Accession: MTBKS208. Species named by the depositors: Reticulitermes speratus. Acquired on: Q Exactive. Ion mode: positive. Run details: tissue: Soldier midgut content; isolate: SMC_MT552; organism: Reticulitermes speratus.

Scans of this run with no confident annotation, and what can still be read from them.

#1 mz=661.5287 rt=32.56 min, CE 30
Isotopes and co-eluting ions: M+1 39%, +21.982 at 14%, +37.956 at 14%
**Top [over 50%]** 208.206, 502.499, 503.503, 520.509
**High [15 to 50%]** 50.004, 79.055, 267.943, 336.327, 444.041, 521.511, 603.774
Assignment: Tentatively the lipid PE-Cer 34:1;O2 (C36H73N2O6P, [M+H]+). (p = 0.57).
Peaks: 502.499 C34H64NO+ (C2H10NO5P lost); 336.327 C22H42NO+; 208.206 C14H26N+; 79.055 C6H7+

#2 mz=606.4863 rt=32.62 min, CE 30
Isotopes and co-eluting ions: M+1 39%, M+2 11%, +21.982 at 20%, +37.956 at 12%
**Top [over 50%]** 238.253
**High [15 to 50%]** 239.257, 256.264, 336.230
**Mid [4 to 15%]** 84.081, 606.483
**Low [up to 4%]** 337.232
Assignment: Probably CerP 33:0;O2, C33H68NO6P, as [M+H]+. (p = 0.76).
Peaks: 606.483 C33H69NO6P+ (precursor); 336.230 C16H35NO4P+; 256.264 C16H34NO+; 238.253 C16H32N+; 84.081 C5H10N+

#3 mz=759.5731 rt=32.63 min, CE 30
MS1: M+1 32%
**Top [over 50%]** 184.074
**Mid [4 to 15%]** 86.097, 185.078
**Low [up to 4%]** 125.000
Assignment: Tentatively the lipid PC 34:2 (C42H80NO8P, [M+H]+). The selected precursor is its M+1 isotope peak. (p = 0.50)

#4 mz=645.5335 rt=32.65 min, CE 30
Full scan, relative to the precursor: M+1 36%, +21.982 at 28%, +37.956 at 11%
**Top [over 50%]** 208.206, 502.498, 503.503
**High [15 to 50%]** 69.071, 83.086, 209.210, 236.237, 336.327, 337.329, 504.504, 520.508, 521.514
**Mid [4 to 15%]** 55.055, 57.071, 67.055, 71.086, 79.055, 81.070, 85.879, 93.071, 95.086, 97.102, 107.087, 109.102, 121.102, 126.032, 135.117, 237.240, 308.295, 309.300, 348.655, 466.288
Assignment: Ion formula probably C36H74N2O5P+.

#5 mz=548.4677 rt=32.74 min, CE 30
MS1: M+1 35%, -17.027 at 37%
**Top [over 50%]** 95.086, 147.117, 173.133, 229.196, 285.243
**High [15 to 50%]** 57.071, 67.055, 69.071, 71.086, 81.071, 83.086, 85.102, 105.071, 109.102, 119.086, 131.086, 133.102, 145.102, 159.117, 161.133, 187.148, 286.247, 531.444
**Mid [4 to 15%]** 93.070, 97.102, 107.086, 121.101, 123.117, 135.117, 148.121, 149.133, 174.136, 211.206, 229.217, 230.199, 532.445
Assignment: Ion formula probably C34H62NO4+. (p = 0.54).
Peaks: 531.444 C34H59O4+ (NH3 lost); 285.243 C17H33O3+; 229.217 C14H29O2+; 229.196 C17H25+; 211.206 C14H27O+; 187.148 C14H19+; 173.133 C13H17+; 161.133 C12H17+; 159.117 C12H15+; 149.133 C11H17+; 147.117 C11H15+; 145.102 C11H13+; 135.117 C10H15+; 133.102 C10H13+; 131.086 C10H11+; 123.117 C9H15+; 121.101 C9H13+; 119.086 C9H11+; 109.102 C8H13+; 107.086 C8H11+; 105.071 C8H9+; 97.102 C7H13+; 95.086 C7H11+; 93.070 C7H9+; 85.102 C6H13+; 83.086 C6H11+; 81.071 C6H9+; 71.086 C5H11+; 69.071 C5H9+; 67.055 C5H7+; 57.071 C4H9+

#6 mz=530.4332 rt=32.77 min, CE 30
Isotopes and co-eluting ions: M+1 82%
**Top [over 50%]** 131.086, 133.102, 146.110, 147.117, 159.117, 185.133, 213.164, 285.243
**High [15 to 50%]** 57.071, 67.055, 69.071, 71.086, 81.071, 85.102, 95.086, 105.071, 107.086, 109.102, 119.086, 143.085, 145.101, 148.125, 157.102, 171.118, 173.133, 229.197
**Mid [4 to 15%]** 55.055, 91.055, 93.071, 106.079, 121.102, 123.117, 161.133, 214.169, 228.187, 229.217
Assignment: Formula: undetermined. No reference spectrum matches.

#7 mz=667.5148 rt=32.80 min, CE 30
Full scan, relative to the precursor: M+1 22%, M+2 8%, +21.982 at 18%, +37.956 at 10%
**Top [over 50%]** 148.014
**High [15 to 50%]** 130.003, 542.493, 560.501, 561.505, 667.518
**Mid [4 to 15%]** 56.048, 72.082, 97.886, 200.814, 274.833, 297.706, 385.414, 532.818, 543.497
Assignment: Ion C36H73N2NaO5P+, likely [M+Na]+ of C36H73N2O5P; structure open. (p = 0.74).
Possible structures for C36H73N2O5P [M+Na]+ (probability): CCCCCCCCCCCCCC=CC(O)C(COP(=O)(O)CCN)NC(=O)CCCCCCCCCCCCCCC, p=13%; other, p=87%
Peaks: 667.518 C36H73N2NaO5P+ (precursor); 542.493 C34H65NNaO2+ (C2H8NO3P lost); 148.014 C2H8NNaO3P+

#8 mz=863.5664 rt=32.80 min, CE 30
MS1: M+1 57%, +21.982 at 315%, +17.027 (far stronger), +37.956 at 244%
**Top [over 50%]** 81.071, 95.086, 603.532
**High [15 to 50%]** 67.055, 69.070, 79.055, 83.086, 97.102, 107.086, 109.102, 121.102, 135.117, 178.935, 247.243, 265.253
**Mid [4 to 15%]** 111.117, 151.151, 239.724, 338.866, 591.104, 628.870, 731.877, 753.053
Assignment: Ion formula probably C45H84O13P+. Likely class: Glycerophospholipids. This ion alone may not settle the call. (p = 0.89).
Peaks: 265.253 C18H33O+; 247.243 C18H31+; 135.117 C10H15+; 121.102 C9H13+; 111.117 C8H15+; 109.102 C8H13+; 107.086 C8H11+; 97.102 C7H13+; 95.086 C7H11+; 83.086 C6H11+; 81.071 C6H9+; 79.055 C6H7+; 69.070 C5H9+; 67.055 C5H7+

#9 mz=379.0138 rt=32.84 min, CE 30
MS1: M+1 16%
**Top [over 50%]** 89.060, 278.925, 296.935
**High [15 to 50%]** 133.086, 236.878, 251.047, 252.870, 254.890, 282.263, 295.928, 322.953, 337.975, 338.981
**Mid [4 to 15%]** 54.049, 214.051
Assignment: Reads as inorganic or metal-containing ion. (p = 0.80)

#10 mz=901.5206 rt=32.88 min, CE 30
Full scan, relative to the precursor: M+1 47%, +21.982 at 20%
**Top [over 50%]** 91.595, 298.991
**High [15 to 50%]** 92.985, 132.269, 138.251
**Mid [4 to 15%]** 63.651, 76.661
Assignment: Ion formula probably C45H83KO13P+. This ion alone may not settle the call. Much of the strong signal is not assigned to this ion.

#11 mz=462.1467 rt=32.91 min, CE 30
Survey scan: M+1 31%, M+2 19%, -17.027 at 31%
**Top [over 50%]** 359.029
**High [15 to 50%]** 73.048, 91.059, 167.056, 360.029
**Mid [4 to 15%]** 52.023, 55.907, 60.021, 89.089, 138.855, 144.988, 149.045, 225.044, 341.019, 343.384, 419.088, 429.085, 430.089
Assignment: Reads as siloxane background ion. (p = 0.95)

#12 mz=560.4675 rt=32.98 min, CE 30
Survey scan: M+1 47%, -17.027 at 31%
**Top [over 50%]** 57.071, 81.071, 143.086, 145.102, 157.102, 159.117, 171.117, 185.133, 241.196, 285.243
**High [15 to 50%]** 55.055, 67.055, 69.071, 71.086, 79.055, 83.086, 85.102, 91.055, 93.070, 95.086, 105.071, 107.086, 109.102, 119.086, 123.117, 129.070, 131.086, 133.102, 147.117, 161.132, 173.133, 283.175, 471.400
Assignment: Ion formula probably C35H62NO4+. (p = 0.58).
Peaks: 471.400 C35H51+ (H11NO4 lost); 285.243 C17H33O3+; 241.196 C18H25+; 185.133 C14H17+; 173.133 C13H17+; 171.117 C13H15+; 161.132 C12H17+; 159.117 C12H15+; 157.102 C12H13+; 147.117 C11H15+; 145.102 C11H13+; 143.086 C11H11+; 133.102 C10H13+; 131.086 C10H11+; 129.070 C10H9+; 123.117 C9H15+; 119.086 C9H11+; 109.102 C8H13+; 107.086 C8H11+; 105.071 C8H9+; 95.086 C7H11+; 93.070 C7H9+; 91.055 C7H7+; 85.102 C6H13+; 83.086 C6H11+; 81.071 C6H9+; 79.055 C6H7+; 71.086 C5H11+; 69.071 C5H9+; 67.055 C5H7+; 57.071 C4H9+; 55.055 C4H7+

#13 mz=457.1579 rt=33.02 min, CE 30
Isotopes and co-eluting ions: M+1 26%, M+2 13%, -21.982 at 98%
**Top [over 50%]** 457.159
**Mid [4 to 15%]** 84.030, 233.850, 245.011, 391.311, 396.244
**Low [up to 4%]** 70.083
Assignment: Ion formula C21H26N2NaO8+; adduct and structure open. This ion alone may not settle the call.

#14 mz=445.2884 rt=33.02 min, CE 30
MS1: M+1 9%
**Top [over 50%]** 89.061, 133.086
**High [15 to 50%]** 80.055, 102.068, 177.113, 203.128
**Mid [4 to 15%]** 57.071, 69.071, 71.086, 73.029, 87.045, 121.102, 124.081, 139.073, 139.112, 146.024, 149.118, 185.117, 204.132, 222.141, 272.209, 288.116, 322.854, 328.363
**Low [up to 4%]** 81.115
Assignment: Formula: undetermined. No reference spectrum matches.

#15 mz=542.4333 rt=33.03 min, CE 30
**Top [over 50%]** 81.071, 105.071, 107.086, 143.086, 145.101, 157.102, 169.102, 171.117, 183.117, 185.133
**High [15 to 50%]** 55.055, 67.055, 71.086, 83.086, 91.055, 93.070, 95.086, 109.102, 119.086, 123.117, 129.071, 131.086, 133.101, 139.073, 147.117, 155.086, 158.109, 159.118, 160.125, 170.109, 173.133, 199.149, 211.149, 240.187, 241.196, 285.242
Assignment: Formula: undetermined. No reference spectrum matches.

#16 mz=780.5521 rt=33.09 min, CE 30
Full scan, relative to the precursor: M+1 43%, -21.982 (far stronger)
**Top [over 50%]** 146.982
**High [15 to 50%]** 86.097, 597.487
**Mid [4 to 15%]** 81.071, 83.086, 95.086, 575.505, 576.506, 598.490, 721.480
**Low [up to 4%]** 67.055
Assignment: Ion C42H80NNaO8P+, likely [M+Na]+ of C42H80NO8P; structure open. Likely class: Glycerophospholipids. (p = 0.82).
Peaks: 721.480 C39H71NaO8P+ (C3H9N lost); 575.505 C37H67O4+; 146.982 C2H5NaO4P+; 95.086 C7H11+; 86.097 C5H12N+; 83.086 C6H11+; 81.071 C6H9+
